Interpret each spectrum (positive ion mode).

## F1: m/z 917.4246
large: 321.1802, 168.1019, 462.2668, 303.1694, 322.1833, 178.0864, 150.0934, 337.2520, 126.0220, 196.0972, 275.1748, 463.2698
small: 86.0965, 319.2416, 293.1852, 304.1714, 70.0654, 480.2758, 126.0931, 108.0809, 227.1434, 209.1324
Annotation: Fragments with one fitting formula: 108.0809 C7H10N+, 86.0965 C5H12N+, 70.0654 C4H8N+. tR 3.2 min.

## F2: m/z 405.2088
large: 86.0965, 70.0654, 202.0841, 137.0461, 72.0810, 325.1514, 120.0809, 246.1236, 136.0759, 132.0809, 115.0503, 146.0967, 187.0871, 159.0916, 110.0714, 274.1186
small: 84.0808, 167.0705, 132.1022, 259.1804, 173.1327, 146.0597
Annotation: Fragments with one fitting formula: 173.1327 C13H17+, 159.0916 C10H11N2+, 146.0967 C10H12N+, 132.0809 C9H10N+, 120.0809 C8H10N+, 86.0965 C5H12N+, 84.0808 C5H10N+, 72.0810 C4H10N+, 70.0654 C4H8N+. Possible markers: 159.0916 (tryptophan immonium), 120.0809 (phenylalanine immonium), 86.0965 (leucine or isoleucine immonium). tR 2.8 min.

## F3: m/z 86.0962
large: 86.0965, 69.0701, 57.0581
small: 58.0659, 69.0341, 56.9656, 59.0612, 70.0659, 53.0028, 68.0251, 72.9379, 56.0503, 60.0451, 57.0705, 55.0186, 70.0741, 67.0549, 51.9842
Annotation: Likely formula C5H11N ([M+H]+, ion C5H12N+). (p = 0.76). tR 3.8 min.
Peak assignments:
  56.0503 C3H6N+
  58.0659 C3H8N+
  69.0701 C5H9+
  70.0659 C4H8N+
  86.0965 precursor
Candidates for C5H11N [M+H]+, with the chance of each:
  pentan-2-imine, CCCC(C)=N 0.09
  Piperidine, C1CCNCC1 0.06
  2-methylbutan-1-imine, CCC(C)C=N 0.03
  none of these 0.82

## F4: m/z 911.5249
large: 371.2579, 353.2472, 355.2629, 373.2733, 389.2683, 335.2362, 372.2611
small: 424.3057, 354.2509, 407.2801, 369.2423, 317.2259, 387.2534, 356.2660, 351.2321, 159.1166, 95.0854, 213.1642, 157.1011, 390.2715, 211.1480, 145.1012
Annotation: Fragments with one fitting formula: 159.1166 C12H15+, 95.0854 C7H11+. tR 3.7 min.

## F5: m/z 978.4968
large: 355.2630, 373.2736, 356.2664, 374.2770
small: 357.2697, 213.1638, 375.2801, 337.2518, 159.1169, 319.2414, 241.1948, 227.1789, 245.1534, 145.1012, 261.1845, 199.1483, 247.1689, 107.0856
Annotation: Ion formula probably C48H81O16S2+. The selected precursor is its M+1 isotope peak. (p = 0.75). tR 3.8 min.

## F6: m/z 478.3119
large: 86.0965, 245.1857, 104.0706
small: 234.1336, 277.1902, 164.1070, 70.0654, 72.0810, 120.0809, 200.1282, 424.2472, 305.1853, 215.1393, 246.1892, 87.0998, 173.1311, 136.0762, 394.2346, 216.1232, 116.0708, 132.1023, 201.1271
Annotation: Fragments with one fitting formula: 120.0809 C8H10N+, 104.0706 C4H10NO2+, 86.0965 C5H12N+, 72.0810 C4H10N+, 70.0654 C4H8N+. Possible markers: 86.0965 (leucine or isoleucine immonium). tR 1.6 min.

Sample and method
Sample origin: Mus musculus
Instrument: Q-Exactive
Preparation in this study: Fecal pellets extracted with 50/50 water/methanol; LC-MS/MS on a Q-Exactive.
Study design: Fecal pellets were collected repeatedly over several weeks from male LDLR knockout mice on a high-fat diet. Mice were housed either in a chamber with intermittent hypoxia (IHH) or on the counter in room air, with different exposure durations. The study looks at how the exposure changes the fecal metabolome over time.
Sample: genotype: LDLR knockout; setting: On counter; treatment: room air control; medium: high-fat diet; time: collection 12; dose: 8 weeks; extract: 50/50 water/methanol; cage: 3; latitude and longitude as deposited: 32.84 N, 117.26 W; material: feces
Dataset: Mouse Fecal Metabolites
Tags: Mouse, Fecal, Feces
